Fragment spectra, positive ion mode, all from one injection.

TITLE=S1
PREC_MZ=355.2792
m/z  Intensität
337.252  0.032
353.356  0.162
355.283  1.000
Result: Best ion formula, uncertain: C21H39O4+. This scan alone may not settle the call. Elutes at 9.2 min.

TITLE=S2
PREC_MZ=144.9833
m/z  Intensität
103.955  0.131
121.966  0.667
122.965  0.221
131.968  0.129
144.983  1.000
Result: Ion formula C5H2N2NaS+; adduct and structure open. This scan alone may not settle the call. Some main peaks are unassigned, so the spectrum may be mixed. Elutes at 9.3 min.

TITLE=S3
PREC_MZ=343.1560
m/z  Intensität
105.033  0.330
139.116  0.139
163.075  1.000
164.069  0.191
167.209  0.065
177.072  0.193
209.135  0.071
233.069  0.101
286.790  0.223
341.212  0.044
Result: [M+H]+ of C20H22O5, probably Di(propylene glycol) dibenzoate, CC(COCC(C)OC(=O)c1ccccc1)OC(=O)c1ccccc1. Estimated probability 0.77. Elutes at 9.4 min.
Chance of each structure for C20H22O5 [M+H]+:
- Di(propylene glycol) dibenzoate, CC(COCC(C)OC(=O)c1ccccc1)OC(=O)c1ccccc1: 77%
- none of these: 23%

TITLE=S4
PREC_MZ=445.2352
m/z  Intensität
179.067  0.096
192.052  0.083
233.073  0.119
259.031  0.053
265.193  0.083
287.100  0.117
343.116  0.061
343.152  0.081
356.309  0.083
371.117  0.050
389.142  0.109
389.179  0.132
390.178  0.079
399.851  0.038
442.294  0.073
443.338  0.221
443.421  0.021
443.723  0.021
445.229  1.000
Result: Best ion formula, uncertain: C20H39NaO7P+. This scan alone may not settle the call. Elutes at 9.4 min.

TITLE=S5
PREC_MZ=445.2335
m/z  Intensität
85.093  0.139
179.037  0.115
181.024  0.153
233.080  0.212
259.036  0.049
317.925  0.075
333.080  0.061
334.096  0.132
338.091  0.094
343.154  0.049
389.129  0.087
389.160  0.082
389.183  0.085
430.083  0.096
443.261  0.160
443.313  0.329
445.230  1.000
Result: Best ion formula, uncertain: C20H39NaO7P+. This scan alone may not settle the call. Elutes at 9.4 min.

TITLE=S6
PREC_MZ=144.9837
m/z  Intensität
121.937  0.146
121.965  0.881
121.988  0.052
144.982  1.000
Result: Best ion formula, uncertain: C5H2N2NaS+. Some main peaks are unassigned, so the spectrum may be mixed. Elutes at 9.5 min.

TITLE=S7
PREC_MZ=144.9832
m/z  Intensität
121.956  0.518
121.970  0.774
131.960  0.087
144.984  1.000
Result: Best ion formula, uncertain: C5H2N2NaS+. Some main peaks are unassigned, so the spectrum may be mixed. Elutes at 9.5 min.

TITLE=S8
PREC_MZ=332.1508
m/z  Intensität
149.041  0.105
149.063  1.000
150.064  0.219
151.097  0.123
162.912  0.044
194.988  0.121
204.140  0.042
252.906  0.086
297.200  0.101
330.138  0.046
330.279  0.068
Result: Ion formula C18H22NO5+; adduct and structure open. This scan alone may not settle the call. Some main peaks are unassigned, so the spectrum may be mixed. Elutes at 9.6 min.

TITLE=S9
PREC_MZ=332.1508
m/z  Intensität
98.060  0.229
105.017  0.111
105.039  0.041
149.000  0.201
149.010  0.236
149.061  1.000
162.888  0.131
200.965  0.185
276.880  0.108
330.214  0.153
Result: Ion formula C18H22NO5+; adduct and structure open. This scan alone may not settle the call. Estimated probability 0.92. Elutes at 9.6 min.

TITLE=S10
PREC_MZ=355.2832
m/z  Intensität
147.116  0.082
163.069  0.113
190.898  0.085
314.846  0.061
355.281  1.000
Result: Best ion formula, uncertain: C21H39O4+. Elutes at 9.7 min.

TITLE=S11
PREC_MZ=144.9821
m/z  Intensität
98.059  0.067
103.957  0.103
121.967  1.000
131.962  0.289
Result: Likely chromium adduct ion: CrC2H7NO3+. Estimated probability 0.86. Elutes at 9.7 min.

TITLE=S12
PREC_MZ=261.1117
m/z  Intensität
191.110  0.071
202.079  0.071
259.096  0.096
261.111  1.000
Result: Ion formula C13H18NaO4+; adduct and structure open. Another ion of the same compound would help confirm this. Elutes at 9.8 min.

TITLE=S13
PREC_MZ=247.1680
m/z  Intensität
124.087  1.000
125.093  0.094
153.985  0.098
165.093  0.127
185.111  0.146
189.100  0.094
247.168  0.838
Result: Best ion formula, uncertain: C12H19N6+. This scan alone may not settle the call. Estimated probability 0.87. Elutes at 9.9 min.

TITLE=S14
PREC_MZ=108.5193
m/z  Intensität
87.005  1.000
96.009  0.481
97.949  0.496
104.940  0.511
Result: Likely inorganic or metal-containing ion. This scan alone may not settle the call. Estimated probability 0.78. Elutes at 10.0 min.

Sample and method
Instrument: maXis
Run type: blank
Method: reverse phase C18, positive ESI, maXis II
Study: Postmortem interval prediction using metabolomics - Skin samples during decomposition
